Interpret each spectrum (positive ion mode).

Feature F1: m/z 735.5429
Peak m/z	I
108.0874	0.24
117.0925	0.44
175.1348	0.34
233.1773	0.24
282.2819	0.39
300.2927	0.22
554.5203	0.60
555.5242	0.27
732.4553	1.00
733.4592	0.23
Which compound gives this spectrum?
Unknown. Eluted at 557 s.

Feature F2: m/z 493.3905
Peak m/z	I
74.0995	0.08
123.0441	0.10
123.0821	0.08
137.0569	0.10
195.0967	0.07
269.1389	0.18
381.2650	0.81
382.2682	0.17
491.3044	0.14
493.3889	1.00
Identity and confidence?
No annotation. Eluted at 621 s.

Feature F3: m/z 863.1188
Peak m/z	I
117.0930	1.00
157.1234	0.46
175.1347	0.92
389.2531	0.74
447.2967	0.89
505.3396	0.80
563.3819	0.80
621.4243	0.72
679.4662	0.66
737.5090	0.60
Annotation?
Low-mass fragments fit 157.1234 C9H17O2+. Eluted at 600 s.

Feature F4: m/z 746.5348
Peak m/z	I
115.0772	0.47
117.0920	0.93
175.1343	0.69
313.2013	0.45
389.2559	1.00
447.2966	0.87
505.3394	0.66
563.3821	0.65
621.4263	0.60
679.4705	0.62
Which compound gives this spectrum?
Low-mass fragments fit 117.0920 C6H13O2+. Eluted at 556 s.

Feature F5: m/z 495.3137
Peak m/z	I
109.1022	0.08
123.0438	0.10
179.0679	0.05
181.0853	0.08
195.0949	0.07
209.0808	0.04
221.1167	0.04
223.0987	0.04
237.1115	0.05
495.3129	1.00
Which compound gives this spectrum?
Low-mass fragments fit 109.1022 C8H13+. Eluted at 552 s.

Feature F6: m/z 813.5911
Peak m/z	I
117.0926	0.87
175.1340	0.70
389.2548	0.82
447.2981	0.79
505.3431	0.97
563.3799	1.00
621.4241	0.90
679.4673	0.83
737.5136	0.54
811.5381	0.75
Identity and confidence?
No annotation. Eluted at 580 s.

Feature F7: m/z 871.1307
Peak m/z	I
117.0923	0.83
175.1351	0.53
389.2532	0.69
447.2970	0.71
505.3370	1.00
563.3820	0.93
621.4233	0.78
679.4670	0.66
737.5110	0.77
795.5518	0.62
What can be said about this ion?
Low-mass fragments fit 117.0923 C6H13O2+. Eluted at 602 s.

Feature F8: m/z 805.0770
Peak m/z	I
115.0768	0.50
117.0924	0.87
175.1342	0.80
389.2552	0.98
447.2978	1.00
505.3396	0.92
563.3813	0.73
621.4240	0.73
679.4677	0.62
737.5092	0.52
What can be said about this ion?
Low-mass fragments fit 117.0924 C6H13O2+, 115.0768 C6H11O2+. Eluted at 578 s.

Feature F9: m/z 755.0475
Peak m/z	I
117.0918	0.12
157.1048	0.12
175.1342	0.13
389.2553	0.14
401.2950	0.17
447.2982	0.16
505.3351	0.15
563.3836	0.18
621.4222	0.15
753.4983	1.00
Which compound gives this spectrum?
Low-mass fragments fit 117.0918 C6H13O2+. Eluted at 559 s.

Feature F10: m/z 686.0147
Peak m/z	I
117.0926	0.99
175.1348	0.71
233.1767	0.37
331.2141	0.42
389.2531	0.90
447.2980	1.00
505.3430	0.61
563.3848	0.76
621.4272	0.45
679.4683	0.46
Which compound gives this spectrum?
No confident match or formula. Eluted at 533 s.

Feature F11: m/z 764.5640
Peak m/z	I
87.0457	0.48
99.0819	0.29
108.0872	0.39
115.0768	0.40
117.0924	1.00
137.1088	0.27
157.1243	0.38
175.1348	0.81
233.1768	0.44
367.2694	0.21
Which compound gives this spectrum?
Low-mass fragments fit 137.1088 C8H13N2+, 117.0924 C6H13O2+, 115.0768 C6H11O2+. Eluted at 566 s.

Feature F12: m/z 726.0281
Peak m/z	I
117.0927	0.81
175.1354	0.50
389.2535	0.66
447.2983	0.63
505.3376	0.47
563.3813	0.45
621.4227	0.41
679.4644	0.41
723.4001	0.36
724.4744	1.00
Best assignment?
Unassigned. Eluted at 544 s.

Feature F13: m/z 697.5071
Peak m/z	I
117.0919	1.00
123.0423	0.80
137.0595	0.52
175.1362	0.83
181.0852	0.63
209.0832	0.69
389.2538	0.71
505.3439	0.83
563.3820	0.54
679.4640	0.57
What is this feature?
Low-mass fragments fit 117.0919 C6H13O2+. Eluted at 534 s.

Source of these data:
Source: Homo sapiens
Acquired on: maXis
Study design: Preterm infants born to mothers with or without a history of asthma were followed in the NICU. Stool (FS) and breast milk feed (BMS) samples were profiled by untargeted LC-MS/MS to compare metabolomes between maternal asthma and control groups over the first weeks of life.
Preparation in this study: Stool swabs extracted in 1:9 water:ethanol overnight at -20 C; milk extracted with methanol (1:4), resuspended in 1:1 methanol:water. C18 UHPLC, Bruker maXis HD qToF, positive mode MS/MS.
Sample metadata: clinical group: preterm infant; method: C18 RP-UHPLC, positive mode, Bruker maXis; material: infant stool
Project: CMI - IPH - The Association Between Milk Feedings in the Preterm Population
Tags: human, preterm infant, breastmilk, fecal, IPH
